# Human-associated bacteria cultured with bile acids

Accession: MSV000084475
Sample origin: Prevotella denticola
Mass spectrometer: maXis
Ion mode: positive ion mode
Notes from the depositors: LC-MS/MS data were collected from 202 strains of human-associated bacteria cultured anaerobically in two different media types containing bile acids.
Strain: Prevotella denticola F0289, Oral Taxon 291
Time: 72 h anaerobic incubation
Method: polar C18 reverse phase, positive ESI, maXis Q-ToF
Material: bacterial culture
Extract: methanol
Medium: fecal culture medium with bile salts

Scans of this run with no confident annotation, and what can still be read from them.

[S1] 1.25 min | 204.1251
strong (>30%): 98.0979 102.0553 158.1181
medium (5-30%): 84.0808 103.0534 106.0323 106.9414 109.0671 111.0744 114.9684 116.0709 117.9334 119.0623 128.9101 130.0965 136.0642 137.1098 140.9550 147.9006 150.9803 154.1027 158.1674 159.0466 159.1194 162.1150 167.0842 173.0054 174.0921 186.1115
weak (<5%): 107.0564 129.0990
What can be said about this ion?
Mass differences fit C2H2O to 162.1150. Fragments with one fitting formula: 158.1181 C8H16NO2+, 116.0709 C5H10NO2+, 102.0553 C4H8NO2+, 84.0808 C5H10N+. Commonly read as 84.0808 (lysine or pipecolate immonium), though other structures fit.

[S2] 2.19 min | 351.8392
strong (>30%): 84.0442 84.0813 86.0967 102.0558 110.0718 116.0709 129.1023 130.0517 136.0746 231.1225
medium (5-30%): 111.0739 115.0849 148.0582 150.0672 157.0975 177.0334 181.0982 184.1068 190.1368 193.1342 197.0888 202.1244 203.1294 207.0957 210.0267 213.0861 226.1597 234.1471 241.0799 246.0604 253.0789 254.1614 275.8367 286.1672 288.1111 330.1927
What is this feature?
Fragments with one fitting formula: 129.1023 C6H13N2O+, 116.0709 C5H10NO2+, 110.0718 C5H8N3+, 86.0967 C5H12N+, 84.0813 C5H10N+, 84.0442 C4H6NO+. Commonly read as 110.0718 (histidine immonium), 86.0967 (leucine or isoleucine immonium), 84.0813 (lysine or pipecolate immonium), though other structures fit.

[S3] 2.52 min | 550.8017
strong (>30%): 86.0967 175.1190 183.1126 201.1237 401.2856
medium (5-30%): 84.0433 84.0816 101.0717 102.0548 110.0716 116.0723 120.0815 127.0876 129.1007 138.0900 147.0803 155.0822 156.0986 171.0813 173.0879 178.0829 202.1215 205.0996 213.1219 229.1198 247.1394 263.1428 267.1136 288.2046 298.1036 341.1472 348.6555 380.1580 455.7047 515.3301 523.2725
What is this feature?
Fragments with one fitting formula: 155.0822 C7H11N2O2+, 147.0803 C10H11O+, 120.0815 C8H10N+, 110.0716 C5H8N3+, 102.0548 C4H8NO2+, 101.0717 C4H9N2O+, 86.0967 C5H12N+. Commonly read as 120.0815 (phenylalanine immonium), 86.0967 (leucine or isoleucine immonium), though other structures fit.

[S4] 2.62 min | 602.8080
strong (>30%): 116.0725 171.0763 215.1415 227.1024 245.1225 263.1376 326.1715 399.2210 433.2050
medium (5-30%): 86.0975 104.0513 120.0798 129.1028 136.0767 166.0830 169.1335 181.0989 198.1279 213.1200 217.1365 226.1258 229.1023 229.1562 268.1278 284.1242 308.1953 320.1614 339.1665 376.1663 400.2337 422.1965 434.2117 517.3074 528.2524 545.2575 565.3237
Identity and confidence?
Fragments with one fitting formula: 169.1335 C9H17N2O+, 129.1028 C6H13N2O+.

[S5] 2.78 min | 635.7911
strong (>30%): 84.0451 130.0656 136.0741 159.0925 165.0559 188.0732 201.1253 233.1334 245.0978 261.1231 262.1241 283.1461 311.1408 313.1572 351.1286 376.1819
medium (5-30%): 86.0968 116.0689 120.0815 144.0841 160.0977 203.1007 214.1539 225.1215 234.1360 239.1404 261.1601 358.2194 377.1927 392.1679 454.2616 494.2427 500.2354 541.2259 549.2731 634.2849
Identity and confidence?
Fragments with one fitting formula: 159.0925 C10H11N2+, 130.0656 C9H8N+, 120.0815 C8H10N+, 86.0968 C5H12N+, 84.0451 C4H6NO+. Commonly read as 159.0925 (tryptophan immonium), 130.0656 (indole methylene), 120.0815 (phenylalanine immonium), though other structures fit.

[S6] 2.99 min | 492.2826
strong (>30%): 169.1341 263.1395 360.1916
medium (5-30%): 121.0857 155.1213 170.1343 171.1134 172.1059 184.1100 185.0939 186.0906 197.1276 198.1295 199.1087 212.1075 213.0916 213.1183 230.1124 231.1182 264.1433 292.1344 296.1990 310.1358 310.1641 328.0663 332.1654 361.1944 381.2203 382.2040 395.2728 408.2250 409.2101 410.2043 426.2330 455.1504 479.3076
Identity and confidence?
Fragments with one fitting formula: 171.1134 C8H15N2O2+, 169.1341 C9H17N2O+, 121.0857 C5H13O3+.

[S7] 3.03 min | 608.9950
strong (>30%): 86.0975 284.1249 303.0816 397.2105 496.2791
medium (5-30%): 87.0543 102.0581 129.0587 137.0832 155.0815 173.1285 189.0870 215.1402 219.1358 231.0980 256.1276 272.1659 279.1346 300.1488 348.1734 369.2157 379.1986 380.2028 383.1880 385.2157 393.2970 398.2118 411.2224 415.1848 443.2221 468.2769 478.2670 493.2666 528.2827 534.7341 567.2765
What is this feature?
Fragments with one fitting formula: 173.1285 C8H17N2O2+, 155.0815 C7H11N2O2+.

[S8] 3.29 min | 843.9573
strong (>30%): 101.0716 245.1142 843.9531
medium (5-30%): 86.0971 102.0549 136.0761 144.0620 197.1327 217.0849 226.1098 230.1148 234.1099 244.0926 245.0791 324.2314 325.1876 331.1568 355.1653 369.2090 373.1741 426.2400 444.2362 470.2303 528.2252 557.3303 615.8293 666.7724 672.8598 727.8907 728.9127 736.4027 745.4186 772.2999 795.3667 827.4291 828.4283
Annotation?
Fragments with one fitting formula: 136.0761 C8H10NO+, 102.0549 C4H8NO2+, 101.0716 C4H9N2O+, 86.0971 C5H12N+. Commonly read as 136.0761 (tyrosine immonium), 86.0971 (leucine or isoleucine immonium), though other structures fit.

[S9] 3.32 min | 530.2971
strong (>30%): 84.0456 [C4H6NO+] 86.0971 [C5H12N+] 101.0733 110.0732 142.0857 [C7H12NO2+] 187.1069 211.1465 217.0797
medium (5-30%): 106.0499 [C3H8NO3+] 115.0941 127.0897 157.0660 [C11H9O+] 169.0963 [C6H11N5O+•] 183.1500 [C10H19N2O+] 185.8638 191.0842 215.1009 [C7H13N5O3+•] 218.1283 223.1508 234.1107 279.1381 [C19H19O2+] 294.1469 [C16H22O5+•] 296.1527 [C18H20N2O2+•] 329.1838 386.8493 436.1888 439.2705 [C25H35N4O3+ (C2H5NO3 lost)] 440.1645 448.2222 458.2549 461.2903 [C25H39N3O5+•] 466.2376 494.2313 494.2834 502.7833 528.2522
Annotation?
Ion formula probably C27H40N5O6+. The call may need more than this one scan. Estimated probability 0.71.

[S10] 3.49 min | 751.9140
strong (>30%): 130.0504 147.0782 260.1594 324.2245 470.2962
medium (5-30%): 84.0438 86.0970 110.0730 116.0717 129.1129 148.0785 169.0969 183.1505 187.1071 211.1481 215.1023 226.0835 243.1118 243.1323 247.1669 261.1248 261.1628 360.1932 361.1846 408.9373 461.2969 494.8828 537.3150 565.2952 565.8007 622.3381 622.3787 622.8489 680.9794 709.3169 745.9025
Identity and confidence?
Fragments with one fitting formula: 130.0504 C5H8NO3+, 86.0970 C5H12N+. Commonly read as 86.0970 (leucine or isoleucine immonium), though other structures fit.

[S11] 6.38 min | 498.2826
strong (>30%): 158.9640 184.0739 [C5H15NO4P+] 313.2750 [C19H37O3+ (C3H8NO6P lost)]
medium (5-30%): 83.0480 85.1023 [C6H13+] 88.0398 [C3H6NO2+] 90.9758 98.0949 100.9887 104.1102 128.9561 137.1087 155.0101 [C3H8O5P+] 156.0159 184.8935 193.1029 223.8903 224.8887 226.9482 238.9046 240.2336 [C15H30NO+] 252.2705 252.8473 275.2628 280.2667 293.3090 314.2787 326.2770 371.1916 393.2397 437.2625 438.2627 [C20H41NO7P+ (C2H4O2 lost)] 453.2636 [C21H42O8P+ (CH3NO lost)] 458.2978 459.2433 496.3390
What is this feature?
A weak lead: LPS 16:0, C22H44NO9P, [M+H]+. Estimated probability 0.59.

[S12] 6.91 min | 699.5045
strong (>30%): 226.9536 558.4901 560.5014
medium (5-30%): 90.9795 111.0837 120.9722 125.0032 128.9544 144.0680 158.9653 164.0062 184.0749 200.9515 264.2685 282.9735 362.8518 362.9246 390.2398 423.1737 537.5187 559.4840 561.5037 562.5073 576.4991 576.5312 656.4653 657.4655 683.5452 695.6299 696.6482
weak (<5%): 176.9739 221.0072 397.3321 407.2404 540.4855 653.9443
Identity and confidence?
Ion formula probably C38H72N2O7P+. A better scan would help confirm this.

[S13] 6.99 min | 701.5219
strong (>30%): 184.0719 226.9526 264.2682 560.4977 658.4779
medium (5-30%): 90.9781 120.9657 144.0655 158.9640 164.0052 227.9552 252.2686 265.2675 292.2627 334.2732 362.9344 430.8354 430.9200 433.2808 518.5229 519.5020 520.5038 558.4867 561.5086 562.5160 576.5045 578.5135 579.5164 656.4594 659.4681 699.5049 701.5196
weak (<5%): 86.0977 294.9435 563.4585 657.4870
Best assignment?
Ion formula probably C36H75N2NaO7P+. This ion alone may not settle the call.
